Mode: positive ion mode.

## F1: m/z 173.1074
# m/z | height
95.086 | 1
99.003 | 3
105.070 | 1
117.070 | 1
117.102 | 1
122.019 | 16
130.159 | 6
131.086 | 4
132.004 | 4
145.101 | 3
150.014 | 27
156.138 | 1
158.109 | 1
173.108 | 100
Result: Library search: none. No formula scored well. Low-mass fragments fit 131.086 C10H11+, 105.070 C8H9+. It comes off at 434 s.

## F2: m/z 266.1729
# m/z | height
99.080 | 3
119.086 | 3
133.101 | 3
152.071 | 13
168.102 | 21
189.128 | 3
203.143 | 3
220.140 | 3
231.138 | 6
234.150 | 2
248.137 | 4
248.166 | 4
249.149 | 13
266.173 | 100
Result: Ion formula C13H25NNaO3+; adduct and structure open. This ion alone may not settle the call. It comes off at 446 s.

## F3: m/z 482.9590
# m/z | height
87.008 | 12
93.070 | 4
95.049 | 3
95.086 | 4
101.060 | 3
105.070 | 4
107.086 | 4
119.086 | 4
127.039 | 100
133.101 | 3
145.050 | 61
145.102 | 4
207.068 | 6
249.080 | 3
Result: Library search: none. No formula scored well. Low-mass fragments fit 145.050 C6H9O4+, 127.039 C6H7O3+, 87.008 C3H3O3+. It comes off at 501 s.

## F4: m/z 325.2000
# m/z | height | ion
81.070 | 11 | C6H9+
93.070 | 10 | C7H9+
95.086 | 14 | C7H11+
107.086 | 11 | C8H11+
109.065 | 11 | C7H9O+
109.101 | 10 | C8H13+
119.086 | 10 | C9H11+
121.101 | 14 | 
133.101 | 12 | 
159.117 | 11 | C12H15+
173.132 | 10 | C13H17+
289.180 | 10 | C18H25O3+
307.191 | 12 | C18H27O4+
325.199 | 100 | precursor
Result: Ion formula C18H29O5+; adduct and structure open. This scan alone may not settle the call. It comes off at 523 s.

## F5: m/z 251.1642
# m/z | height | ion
95.086 | 27 | C7H11+
107.086 | 35 | C8H11+
119.086 | 33 | C9H11+
121.101 | 33 | 
145.101 | 38 | 
147.117 | 29 | C11H15+
149.096 | 27 | C10H13O+
159.117 | 31 | C12H15+
173.133 | 29 | C13H17+
191.107 | 30 | C12H15O2+
191.143 | 32 | C13H19O+
233.060 | 70 | 
233.154 | 57 | C15H21O2+
251.164 | 100 | precursor
Result: Ion C15H23O3+, likely [M+H]+ of C15H22O3; structure open. It comes off at 527 s.

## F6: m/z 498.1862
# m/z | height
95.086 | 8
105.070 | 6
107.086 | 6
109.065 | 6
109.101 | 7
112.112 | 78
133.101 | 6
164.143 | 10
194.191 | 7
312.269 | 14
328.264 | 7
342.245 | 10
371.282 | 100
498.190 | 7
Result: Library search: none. No formula scored well. Low-mass fragments fit 164.143 C11H18N+, 112.112 C7H14N+, 109.101 C8H13+, 109.065 C7H9O+, 107.086 C8H11+, 105.070 C8H9+, 95.086 C7H11+. It comes off at 552 s.

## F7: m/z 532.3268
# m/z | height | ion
81.070 | 12 | C6H9+
95.049 | 11 | C6H7O+
95.086 | 13 | C7H11+
97.065 | 49 | C6H9O+
107.086 | 13 | C8H11+
109.101 | 12 | C8H13+
121.101 | 13 | 
136.076 | 23 | C8H10NO+
145.102 | 11 | 
149.096 | 12 | C10H13O+
154.086 | 35 | C8H12NO2+
157.101 | 11 | C12H13+
514.316 | 76 | C30H44NO6+
532.328 | 100 | precursor
Result: Ion C30H46NO7+, likely [M+H]+ of C30H45NO7; structure open. It comes off at 569 s.

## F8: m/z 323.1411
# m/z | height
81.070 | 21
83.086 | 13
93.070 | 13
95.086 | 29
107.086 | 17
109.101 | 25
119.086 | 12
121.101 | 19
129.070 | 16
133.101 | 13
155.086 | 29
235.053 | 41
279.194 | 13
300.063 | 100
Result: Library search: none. No formula scored well. Low-mass fragments fit 155.086 C12H11+, 129.070 C10H9+, 119.086 C9H11+, 109.101 C8H13+, 107.086 C8H11+, 95.086 C7H11+, 93.070 C7H9+, 83.086 C6H11+, 81.070 C6H9+. It comes off at 631 s.

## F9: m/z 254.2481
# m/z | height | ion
81.070 | 29 | C6H9+
83.086 | 57 | C6H11+
95.086 | 27 | C7H11+
97.065 | 16 | C6H9O+
97.101 | 42 | C7H13+
100.076 | 18 | C5H10NO+
109.101 | 18 | C8H13+
114.091 | 19 | C6H12NO+
121.101 | 23 | 
135.117 | 29 | C10H15+
149.133 | 24 | 
219.211 | 43 | C16H27+
237.222 | 37 | C16H29O+
254.248 | 100 | precursor
Result: Ion C16H32NO+, likely [M+H]+ of C16H31NO; structure open. Likely class: Fatty Acyls. It comes off at 650 s.

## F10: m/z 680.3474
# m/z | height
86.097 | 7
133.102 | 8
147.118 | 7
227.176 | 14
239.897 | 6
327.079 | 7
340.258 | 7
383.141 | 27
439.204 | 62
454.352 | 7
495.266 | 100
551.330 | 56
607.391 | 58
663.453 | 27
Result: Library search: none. No formula scored well. Low-mass fragments fit 86.097 C5H12N+. It comes off at 664 s.

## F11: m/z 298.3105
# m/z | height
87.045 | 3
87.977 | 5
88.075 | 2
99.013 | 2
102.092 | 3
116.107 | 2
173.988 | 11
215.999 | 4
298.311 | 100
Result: Best ion formula, uncertain: C19H40NO+. This scan alone may not settle the call. It comes off at 717 s.

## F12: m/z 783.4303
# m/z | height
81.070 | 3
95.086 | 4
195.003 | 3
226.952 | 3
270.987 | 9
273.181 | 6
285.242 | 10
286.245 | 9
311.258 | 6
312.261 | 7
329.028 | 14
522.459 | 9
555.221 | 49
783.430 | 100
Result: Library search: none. No formula scored well. Low-mass fragments fit 95.086 C7H11+, 81.070 C6H9+. It comes off at 786 s.

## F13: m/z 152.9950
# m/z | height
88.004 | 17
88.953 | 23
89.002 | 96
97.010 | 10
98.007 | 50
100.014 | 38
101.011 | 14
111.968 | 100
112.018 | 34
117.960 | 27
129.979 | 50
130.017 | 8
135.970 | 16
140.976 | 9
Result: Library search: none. No formula scored well. It comes off at 797 s.

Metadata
Source given for the study: environmental samples
MS platform: Q Exactive
This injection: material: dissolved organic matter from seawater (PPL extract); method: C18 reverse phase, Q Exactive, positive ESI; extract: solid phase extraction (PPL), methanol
Project: Lab ETNP 2017 and 2018
Keywords: DOM, marine metabolomes
